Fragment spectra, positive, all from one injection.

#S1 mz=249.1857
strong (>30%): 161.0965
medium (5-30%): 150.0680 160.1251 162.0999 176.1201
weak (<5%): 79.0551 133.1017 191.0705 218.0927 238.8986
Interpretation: Ion C16H25O2+, likely [M+H]+ of C16H24O2; structure open. tR 2.5 min.
Peak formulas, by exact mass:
- m/z 161.0965 C11H13O+
- m/z 150.0680 C9H10O2+•

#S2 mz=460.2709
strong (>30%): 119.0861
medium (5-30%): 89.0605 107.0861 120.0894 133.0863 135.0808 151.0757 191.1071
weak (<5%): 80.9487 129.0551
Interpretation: Formula candidates: C26H38NO6+ 0.73. Assuming C26H38NO6+: fragments: 191.1071 C12H15O2+, 151.0757 C9H11O2+, 135.0808 C9H11O+, 129.0551 C6H9O3+, 119.0861 C9H11+, 107.0861 C8H11+. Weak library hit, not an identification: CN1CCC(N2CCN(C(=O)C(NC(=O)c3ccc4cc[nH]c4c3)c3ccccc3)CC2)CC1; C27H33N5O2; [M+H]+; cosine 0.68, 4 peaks. tR 2.4 min.

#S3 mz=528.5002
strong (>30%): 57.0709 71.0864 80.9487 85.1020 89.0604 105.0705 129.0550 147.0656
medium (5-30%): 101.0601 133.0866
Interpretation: Low-mass fragments fit 133.0866 C6H13O3+, 105.0705 C8H9+, 101.0601 C5H9O2+, 89.0604 C4H9O2+, 85.1020 C6H13+, 71.0864 C5H11+, 57.0709 C4H9+. Often a marker: 133.0866 (polyethylene glycol unit), 89.0604 (polyethylene glycol unit); isomers are possible. tR 2.4 min.

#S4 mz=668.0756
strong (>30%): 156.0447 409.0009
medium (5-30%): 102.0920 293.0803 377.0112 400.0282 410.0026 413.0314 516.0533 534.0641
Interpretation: Low-mass fragments fit 102.0920 C5H12NO+. tR 2.2 min.

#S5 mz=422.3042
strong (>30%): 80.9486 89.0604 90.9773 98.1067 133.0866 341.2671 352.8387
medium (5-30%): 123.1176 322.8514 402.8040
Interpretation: Best ion formula, uncertain: C23H45KNO3+. This ion alone may not settle the call. Some main peaks are unassigned, so the spectrum may be mixed. tR 2.4 min.

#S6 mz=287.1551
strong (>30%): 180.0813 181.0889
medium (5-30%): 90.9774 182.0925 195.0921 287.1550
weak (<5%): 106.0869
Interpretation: Ion C20H19N2+, likely [M+H]+ of C20H18N2; structure open. tR 2.5 min.
Peak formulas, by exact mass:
- m/z 287.1550 precursor
- m/z 195.0921 C13H11N2+
- m/z 181.0889 C13H11N+•
- m/z 180.0813 C13H10N+

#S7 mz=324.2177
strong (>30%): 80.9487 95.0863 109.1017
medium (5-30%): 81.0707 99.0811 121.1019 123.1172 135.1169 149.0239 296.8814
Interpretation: Best ion formula, uncertain: C18H30NO4+. tR 2.3 min.
Peak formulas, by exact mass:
- m/z 149.0239 C8H5O3+
- m/z 135.1169 C10H15+
- m/z 121.1019 C9H13+
- m/z 109.1017 C8H13+
- m/z 99.0811 C6H11O+
- m/z 95.0863 C7H11+
- m/z 81.0707 C6H9+

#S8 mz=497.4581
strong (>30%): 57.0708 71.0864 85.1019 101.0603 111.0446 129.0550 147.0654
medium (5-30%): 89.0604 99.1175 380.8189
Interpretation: Formula candidates: C31H61O4+ 0.90. The first would be C31H60O4 as [M+H]+. Assuming C31H61O4+: fragment formulas: 147.0654 C6H11O4+, 129.0550 C6H9O3+, 111.0446 C6H7O2+, 101.0603 C5H9O2+, 99.1175 C7H15+, 85.1019 C6H13+, 71.0864 C5H11+, 57.0708 C4H9+. tR 2.5 min.

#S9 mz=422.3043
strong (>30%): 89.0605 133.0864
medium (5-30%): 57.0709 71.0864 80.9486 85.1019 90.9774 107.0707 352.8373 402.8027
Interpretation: Best ion formula, uncertain: C23H45KNO3+. This ion alone may not settle the call. tR 2.2 min.
Peak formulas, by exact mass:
- m/z 107.0707 C4H11O3+
- m/z 85.1019 C6H13+
- m/z 71.0864 C5H11+
- m/z 57.0709 C4H9+

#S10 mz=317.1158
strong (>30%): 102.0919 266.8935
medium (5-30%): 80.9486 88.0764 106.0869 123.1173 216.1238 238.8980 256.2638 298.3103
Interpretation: Low-mass fragments fit 106.0869 C4H12NO2+, 102.0919 C5H12NO+, 88.0764 C4H10NO+. tR 2.4 min.

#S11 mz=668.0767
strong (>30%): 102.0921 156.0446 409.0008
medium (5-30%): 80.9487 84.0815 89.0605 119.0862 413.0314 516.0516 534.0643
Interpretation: Low-mass fragments fit 119.0862 C9H11+, 102.0921 C5H12NO+, 89.0605 C4H9O2+, 84.0815 C5H10N+. Often a marker: 89.0605 (polyethylene glycol unit), 84.0815 (lysine or pipecolate immonium); isomers are possible. tR 2.4 min.

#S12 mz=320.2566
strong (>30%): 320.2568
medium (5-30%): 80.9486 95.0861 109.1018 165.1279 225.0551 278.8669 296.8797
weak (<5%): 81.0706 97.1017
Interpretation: Low-mass fragments fit 109.1018 C8H13+, 97.1017 C7H13+, 95.0861 C7H11+, 81.0706 C6H9+. tR 2.1 min.

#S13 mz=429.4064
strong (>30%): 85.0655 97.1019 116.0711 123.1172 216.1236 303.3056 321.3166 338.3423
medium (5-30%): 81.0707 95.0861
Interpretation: Best ion formula, uncertain: C25H53N2O3+. This scan alone may not settle the call. tR 2.4 min.
Peak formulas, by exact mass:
- m/z 338.3423 C22H44NO+
- m/z 321.3166 C22H41O+
- m/z 303.3056 C22H39+
- m/z 116.0711 C5H10NO2+
- m/z 97.1019 C7H13+
- m/z 95.0861 C7H11+
- m/z 85.0655 C5H9O+
- m/z 81.0707 C6H9+

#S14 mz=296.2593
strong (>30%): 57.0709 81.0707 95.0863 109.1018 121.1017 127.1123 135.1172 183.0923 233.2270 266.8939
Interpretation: Best ion formula, uncertain: C18H34NO2+. tR 2.3 min.
Peak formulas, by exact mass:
- m/z 233.2270 C17H29+
- m/z 135.1172 C10H15+
- m/z 127.1123 C8H15O+
- m/z 121.1017 C9H13+
- m/z 109.1018 C8H13+
- m/z 95.0863 C7H11+
- m/z 81.0707 C6H9+
- m/z 57.0709 C4H9+

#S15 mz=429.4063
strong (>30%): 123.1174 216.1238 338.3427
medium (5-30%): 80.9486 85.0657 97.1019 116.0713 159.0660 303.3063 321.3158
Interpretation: Neutral losses: C3H9NO2 to 338.3427. Low-mass fragments fit 116.0713 C5H10NO2+, 97.1019 C7H13+, 85.0657 C5H9O+. tR 2.2 min.

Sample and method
Organism: Mus musculus
Mass spectrometer: Q Exactive Plus
Study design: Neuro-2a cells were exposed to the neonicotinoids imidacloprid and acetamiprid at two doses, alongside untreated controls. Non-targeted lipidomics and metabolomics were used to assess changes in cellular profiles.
Treatment: untreated control
Strain: Neuro-2a
Dose: 0
Material: cells
Dataset: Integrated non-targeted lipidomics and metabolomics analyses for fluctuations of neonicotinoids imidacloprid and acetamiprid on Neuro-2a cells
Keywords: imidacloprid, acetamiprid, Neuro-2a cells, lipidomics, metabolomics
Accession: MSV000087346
